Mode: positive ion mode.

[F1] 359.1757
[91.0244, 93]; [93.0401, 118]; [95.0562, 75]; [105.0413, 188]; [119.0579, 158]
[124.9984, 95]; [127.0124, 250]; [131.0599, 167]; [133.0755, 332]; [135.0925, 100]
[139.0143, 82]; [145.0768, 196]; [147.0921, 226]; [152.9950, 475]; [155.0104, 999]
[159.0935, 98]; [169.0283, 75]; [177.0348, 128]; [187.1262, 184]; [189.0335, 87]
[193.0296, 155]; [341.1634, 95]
By mass alone: 147.0921 C9H11N2+, 133.0755 C8H9N2+, 131.0599 C8H7N2+. No confident formula. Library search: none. Eluted at 4.1 min.

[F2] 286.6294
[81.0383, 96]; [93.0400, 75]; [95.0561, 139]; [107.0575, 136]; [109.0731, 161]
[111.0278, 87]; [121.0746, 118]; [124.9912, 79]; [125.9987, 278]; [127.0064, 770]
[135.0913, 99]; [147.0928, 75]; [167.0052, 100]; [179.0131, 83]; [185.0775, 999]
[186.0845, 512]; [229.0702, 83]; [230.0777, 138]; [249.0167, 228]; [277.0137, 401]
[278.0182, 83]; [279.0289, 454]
No confident formula. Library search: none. Eluted at 4.4 min.

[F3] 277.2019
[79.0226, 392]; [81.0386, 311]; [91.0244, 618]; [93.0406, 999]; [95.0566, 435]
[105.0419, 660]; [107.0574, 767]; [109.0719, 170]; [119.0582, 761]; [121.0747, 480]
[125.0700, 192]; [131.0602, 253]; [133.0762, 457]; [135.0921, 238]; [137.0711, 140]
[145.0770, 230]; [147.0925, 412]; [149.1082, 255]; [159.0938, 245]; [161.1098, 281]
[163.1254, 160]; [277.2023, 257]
By mass alone: 137.0711 C7H9N2O+, 135.0921 C8H11N2+, 133.0762 C8H9N2+, 131.0602 C8H7N2+. No confident formula. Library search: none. Eluted at 4.4 min.

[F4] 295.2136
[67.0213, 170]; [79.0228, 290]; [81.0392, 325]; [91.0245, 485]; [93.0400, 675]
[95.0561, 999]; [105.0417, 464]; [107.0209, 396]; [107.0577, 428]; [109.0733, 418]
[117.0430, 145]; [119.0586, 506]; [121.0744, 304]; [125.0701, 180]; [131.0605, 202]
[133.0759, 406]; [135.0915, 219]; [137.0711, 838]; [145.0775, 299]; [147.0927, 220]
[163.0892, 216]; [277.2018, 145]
Mass differences fit H2O to 277.2018. By mass alone: 137.0711 C7H9N2O+, 135.0915 C8H11N2+, 133.0759 C8H9N2+, 131.0605 C8H7N2+. No confident formula. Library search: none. Eluted at 4.4 min.

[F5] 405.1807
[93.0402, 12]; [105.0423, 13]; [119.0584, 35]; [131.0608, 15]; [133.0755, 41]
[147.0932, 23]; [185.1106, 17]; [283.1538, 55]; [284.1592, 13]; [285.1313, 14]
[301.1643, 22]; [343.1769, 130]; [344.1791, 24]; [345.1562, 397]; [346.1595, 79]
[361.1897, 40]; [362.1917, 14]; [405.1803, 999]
Mass differences fit CO2 to 361.1897. By mass alone: 133.0755 C8H9N2+. No confident formula. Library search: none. Eluted at 4.1 min.

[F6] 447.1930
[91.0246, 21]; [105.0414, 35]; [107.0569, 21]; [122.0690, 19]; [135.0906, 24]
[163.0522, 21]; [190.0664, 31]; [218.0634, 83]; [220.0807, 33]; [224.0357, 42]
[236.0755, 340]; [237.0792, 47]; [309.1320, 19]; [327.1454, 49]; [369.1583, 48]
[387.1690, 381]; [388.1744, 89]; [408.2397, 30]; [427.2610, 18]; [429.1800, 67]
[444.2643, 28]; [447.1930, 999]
Ion C26H27N2O5+, likely [M+H]+ of C26H26N2O5; structure open. Estimated probability 0.70. Eluted at 4.2 min.
Chance of each structure for C26H26N2O5 [M+H]+: COc1cc(OC)cc(-c2ccc3c(c2)NC(=O)C3=Cc2[nH]c(C)c(CCC(=O)O)c2C)c1, p=35%; not listed, p=65%
Assigned peaks: 327.1454 C19H21NO4+•; 369.1583 C24H21N2O2+; 387.1690 C24H23N2O3+; 429.1800 C26H25N2O4+; 447.1930 precursor

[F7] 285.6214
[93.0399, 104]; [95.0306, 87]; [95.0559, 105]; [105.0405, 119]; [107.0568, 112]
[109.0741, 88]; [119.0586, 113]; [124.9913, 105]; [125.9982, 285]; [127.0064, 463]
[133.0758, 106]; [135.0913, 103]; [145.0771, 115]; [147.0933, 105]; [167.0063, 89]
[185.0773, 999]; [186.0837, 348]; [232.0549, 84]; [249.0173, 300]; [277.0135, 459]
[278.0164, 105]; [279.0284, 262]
No confident formula. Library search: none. Eluted at 4.2 min.

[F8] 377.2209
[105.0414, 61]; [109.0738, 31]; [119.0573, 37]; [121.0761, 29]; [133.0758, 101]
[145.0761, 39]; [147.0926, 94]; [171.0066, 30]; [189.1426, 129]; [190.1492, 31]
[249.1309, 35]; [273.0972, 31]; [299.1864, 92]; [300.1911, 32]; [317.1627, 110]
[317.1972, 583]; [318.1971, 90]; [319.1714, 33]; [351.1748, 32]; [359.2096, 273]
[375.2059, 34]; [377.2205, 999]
Mass differences fit H2O to 359.2096. Formula candidates: C17H34N2O5P+ (67% of fragment height); C22H30N2NaO2+ (60% of fragment height). If right, neutral C17H33N2O5P, [M+H]+. Assuming C17H34N2O5P+: main product ions: 359.2096 C17H32N2O4P+, 317.1972 C15H30N2O3P+, 317.1627 C14H26N2O4P+, 145.0761 C9H9N2+, 133.0758 C8H9N2+, 121.0761 C7H9N2+. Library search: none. Eluted at 4.4 min.

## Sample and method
Source given for the study: Several mushrooms species
Acquired on: impact HD
Study design: Wild mushroom fruiting bodies collected at a regional mushroom festival were profiled by untargeted LC-MS/MS to catalogue their metabolites. Samples are many different species with no treatment groups; blanks and QC runs are included.
Setting: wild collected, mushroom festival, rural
Material: mushroom fruiting body tissue
Extract: methanol
Title: Mount Pisgah Mushrooms 2019 Samples
